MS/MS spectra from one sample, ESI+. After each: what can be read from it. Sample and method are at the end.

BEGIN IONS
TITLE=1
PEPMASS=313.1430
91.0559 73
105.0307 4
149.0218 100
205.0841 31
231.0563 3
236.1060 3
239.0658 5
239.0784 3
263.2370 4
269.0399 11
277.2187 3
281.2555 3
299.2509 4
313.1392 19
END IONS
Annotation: Composition C19H21O4+; not identified further. A better scan would help confirm this. It comes off at 678 s.

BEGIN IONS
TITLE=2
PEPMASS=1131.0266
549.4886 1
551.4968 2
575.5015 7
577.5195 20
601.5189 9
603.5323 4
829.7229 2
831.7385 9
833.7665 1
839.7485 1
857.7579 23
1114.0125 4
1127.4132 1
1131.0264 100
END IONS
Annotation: Likely formula C71H132O8 ([M+NH4]+, ion C71H136NO8+). It comes off at 683 s.

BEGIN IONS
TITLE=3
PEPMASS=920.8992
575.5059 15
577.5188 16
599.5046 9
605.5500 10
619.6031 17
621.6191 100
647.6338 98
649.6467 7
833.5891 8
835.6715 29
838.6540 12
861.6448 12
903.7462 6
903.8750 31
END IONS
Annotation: Losses from the precursor: NH3 to 903.8750. No confident formula. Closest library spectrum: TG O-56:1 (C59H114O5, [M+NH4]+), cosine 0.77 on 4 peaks; too weak to name it. It comes off at 708 s.

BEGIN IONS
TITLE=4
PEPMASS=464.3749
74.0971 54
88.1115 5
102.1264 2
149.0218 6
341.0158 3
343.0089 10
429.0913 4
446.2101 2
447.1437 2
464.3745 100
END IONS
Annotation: Best ion formula, uncertain: C28H50NO4+. It comes off at 692 s.
Peak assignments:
464.3745 precursor
88.1115 C5H14N+
74.0971 C4H12N+

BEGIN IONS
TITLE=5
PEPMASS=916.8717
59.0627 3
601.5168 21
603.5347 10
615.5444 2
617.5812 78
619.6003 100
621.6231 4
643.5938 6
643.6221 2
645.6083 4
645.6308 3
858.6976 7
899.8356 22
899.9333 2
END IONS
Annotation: Best ion formula, uncertain: C59H114NO5+. A better scan would help confirm this. It comes off at 678 s.

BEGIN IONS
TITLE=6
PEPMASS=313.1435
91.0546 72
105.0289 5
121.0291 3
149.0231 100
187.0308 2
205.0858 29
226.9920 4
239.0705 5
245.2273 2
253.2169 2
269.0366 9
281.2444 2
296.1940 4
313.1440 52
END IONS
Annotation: [M+H]+ of C19H20O4; probably Benzyl butyl phthalate, CCCCOC(=O)c1ccccc1C(=O)OCc1ccccc1 or a near isomer. It comes off at 739 s.
Peak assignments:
313.1440 precursor
239.0705 C15H11O3+ loss of C4H10O
205.0858 C12H13O3+
149.0231 C8H5O3+
91.0546 C7H7+
Possible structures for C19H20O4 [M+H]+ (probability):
44% Benzyl butyl phthalate, CCCCOC(=O)c1ccccc1C(=O)OCc1ccccc1
56% something else

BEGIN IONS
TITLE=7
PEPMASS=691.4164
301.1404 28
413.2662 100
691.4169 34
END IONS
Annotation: Best ion formula, uncertain: C40H60NaO8+. It comes off at 679 s.
Peak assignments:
691.4169 precursor
301.1404 C16H22NaO4+

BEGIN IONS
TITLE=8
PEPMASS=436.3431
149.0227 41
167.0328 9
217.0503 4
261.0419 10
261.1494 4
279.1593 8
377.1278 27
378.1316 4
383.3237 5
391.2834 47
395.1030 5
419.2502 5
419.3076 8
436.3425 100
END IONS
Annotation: Likely formula C26H42O4 ([M+NH4]+, ion C26H46NO4+). A better scan would help confirm this. It comes off at 696 s.
Peak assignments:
436.3425 precursor
391.2834 C24H39O4+ loss of C2H7N
279.1593 C16H23O4+
167.0328 C8H7O4+
149.0227 C8H5O3+

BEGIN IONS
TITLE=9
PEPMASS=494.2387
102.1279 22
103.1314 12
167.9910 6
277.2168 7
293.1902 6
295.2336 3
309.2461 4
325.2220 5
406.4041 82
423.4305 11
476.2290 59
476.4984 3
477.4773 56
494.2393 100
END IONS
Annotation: Losses from the precursor: H2O to 476.2290. Fragments with one fitting formula: 102.1279 C6H16N+. No confident formula. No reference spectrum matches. It comes off at 741 s.

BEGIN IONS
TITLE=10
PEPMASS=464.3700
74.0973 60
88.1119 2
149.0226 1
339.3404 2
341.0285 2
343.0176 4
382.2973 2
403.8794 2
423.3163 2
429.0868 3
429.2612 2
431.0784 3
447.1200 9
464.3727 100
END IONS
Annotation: Best ion formula, uncertain: C28H50NO4+. A better scan would help confirm this. It comes off at 734 s.
Peak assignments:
464.3727 precursor
74.0973 C4H12N+

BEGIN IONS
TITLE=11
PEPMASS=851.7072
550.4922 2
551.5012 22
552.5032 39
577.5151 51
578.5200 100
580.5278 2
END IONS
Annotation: Best ion formula, uncertain: C53H96NaO6+. This ion alone may not settle the call. It comes off at 707 s.

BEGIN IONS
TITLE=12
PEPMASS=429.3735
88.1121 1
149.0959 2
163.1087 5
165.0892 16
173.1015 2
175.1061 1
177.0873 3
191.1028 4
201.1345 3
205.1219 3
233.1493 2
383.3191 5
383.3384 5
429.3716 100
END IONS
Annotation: Best ion formula, uncertain: C29H49O2+. It comes off at 684 s.

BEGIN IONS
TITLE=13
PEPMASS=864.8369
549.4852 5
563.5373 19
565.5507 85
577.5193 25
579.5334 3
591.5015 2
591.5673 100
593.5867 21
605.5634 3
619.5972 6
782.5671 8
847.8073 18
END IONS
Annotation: Best ion formula, uncertain: C55H110NO5+. It comes off at 674 s.
Peak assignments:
847.8073 C55H107O5+ loss of NH3
593.5867 C39H77O3+
591.5673 C39H75O3+
563.5373 C37H71O3+

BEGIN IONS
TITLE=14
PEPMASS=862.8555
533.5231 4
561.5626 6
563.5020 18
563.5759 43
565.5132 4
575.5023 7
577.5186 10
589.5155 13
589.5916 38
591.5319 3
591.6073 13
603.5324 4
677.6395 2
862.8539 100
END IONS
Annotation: Best ion formula, uncertain: C56H112NO4+. This ion alone may not settle the call. It comes off at 703 s.
Peak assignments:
862.8539 precursor
591.6073 C40H79O2+
589.5916 C40H77O2+
563.5759 C38H75O2+
561.5626 C38H73O2+

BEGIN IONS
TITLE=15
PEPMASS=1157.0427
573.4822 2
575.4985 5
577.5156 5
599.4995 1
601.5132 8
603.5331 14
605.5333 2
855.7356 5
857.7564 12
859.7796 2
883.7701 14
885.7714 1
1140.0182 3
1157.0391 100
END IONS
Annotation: Likely formula C73H134O8 ([M+NH4]+, ion C73H138NO8+). It comes off at 685 s.

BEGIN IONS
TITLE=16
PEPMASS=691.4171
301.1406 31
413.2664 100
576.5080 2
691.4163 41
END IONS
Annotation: Best ion formula, uncertain: C40H60NaO8+. It comes off at 705 s.
Peak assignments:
691.4163 precursor
301.1406 C16H22NaO4+

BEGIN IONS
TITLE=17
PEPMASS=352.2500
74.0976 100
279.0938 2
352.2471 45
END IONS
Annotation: Best ion formula, uncertain: C20H34NO4+. A better scan would help confirm this. It comes off at 694 s.

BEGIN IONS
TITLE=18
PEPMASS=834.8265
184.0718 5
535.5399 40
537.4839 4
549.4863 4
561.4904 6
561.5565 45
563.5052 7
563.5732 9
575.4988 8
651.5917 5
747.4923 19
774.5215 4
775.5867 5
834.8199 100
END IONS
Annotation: Best ion formula, uncertain: C54H108NO4+. This ion alone may not settle the call. It comes off at 687 s.

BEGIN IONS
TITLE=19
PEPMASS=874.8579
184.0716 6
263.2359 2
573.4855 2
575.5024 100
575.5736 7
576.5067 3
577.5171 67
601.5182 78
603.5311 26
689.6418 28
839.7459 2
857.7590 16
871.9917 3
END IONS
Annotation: Best ion formula, uncertain: C57H112NO4+. This ion alone may not settle the call. It comes off at 692 s.

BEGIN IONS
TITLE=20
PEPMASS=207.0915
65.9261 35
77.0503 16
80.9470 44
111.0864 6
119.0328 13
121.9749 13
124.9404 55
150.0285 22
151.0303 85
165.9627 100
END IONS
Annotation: Reads as inorganic or metal-containing ion. A better scan would help confirm this. It comes off at 681 s.

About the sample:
Organism or sample type: Mus musculus
Sample metadata: time: 24 weeks of age; treatment: high-fat diet plus streptozotocin; material: sciatic nerve; strain: C57BL/6
Dataset: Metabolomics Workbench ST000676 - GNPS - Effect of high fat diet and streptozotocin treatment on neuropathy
